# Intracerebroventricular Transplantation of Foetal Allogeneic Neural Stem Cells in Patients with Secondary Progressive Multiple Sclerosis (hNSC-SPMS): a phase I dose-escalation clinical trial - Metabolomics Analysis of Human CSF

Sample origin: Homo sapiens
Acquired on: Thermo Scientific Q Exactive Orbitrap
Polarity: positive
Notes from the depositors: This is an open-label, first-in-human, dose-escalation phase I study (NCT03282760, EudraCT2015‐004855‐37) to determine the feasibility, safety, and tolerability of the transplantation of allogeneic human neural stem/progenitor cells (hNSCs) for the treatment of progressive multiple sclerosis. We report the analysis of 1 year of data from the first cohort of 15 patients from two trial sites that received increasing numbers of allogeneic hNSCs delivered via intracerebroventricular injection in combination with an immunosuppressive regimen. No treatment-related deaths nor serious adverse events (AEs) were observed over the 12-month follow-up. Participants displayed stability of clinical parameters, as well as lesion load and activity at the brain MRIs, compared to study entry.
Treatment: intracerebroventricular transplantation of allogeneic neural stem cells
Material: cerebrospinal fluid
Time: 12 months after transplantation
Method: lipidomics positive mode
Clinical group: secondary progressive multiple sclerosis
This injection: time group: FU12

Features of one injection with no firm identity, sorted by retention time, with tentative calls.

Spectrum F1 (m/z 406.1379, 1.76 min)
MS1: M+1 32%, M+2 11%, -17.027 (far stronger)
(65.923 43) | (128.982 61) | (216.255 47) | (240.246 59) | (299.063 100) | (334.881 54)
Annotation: Ion formula probably C20H19F3N3O3+. Another ion of the same compound would help confirm this. Much of the strong signal is not assigned to this ion.

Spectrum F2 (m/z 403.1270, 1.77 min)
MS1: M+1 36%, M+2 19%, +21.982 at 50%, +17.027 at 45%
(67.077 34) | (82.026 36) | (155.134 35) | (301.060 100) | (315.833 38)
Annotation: Ion formula probably C21H20N2NaO5+. (p = 0.64).
Annotated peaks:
- 82.026: C2H5NNaO+
- 301.060: C16H10N2NaO3+
Chance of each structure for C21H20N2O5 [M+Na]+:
- Varespladib, CCc1c(C(=O)C(N)=O)c2c(OCC(=O)O)cccc2n1Cc1ccccc1: 34%
- something else: 66%

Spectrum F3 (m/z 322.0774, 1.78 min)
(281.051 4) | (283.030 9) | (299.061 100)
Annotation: Likely siloxane background ion. (p = 0.95)

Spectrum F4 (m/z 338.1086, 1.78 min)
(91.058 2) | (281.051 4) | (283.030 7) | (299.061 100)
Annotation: Likely siloxane background ion. (p = 0.95)

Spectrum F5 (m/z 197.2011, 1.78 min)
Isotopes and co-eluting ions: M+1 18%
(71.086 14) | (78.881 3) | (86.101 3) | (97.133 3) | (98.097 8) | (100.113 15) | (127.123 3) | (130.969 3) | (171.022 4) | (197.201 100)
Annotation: Ion formula probably C12H25N2+. (p = 0.81).
Annotated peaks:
- 71.086: C5H11+
- 98.097: C6H12N+ loss of C6H13N
- 100.113: C6H14N+ loss of C6H11N
- 127.123: C7H15N2+ loss of C5H10
- 197.201: C12H25N2+ (precursor)

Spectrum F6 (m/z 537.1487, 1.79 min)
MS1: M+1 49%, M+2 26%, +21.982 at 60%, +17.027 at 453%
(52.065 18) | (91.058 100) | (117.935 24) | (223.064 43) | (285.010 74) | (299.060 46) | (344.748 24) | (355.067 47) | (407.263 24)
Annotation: Likely siloxane background ion. (p = 0.95)

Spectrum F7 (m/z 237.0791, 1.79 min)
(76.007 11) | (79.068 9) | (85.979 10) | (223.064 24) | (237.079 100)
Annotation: Ion formula probably C12H14ClN2O+. (p = 0.60).
Annotated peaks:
- 85.979: C3HClN+
- 223.064: C11H12ClN2O+ loss of CH2
- 237.079: C12H14ClN2O+ (precursor)
Chance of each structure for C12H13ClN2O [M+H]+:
- Buturon, C#CC(C)N(C)C(=O)Nc1ccc(Cl)cc1: 11%
- something else: 89%

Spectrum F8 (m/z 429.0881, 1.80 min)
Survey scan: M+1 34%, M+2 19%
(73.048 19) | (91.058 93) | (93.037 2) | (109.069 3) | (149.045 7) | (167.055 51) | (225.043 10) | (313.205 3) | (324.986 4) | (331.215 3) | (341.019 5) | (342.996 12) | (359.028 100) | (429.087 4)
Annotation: Likely siloxane background ion. (p = 0.95)
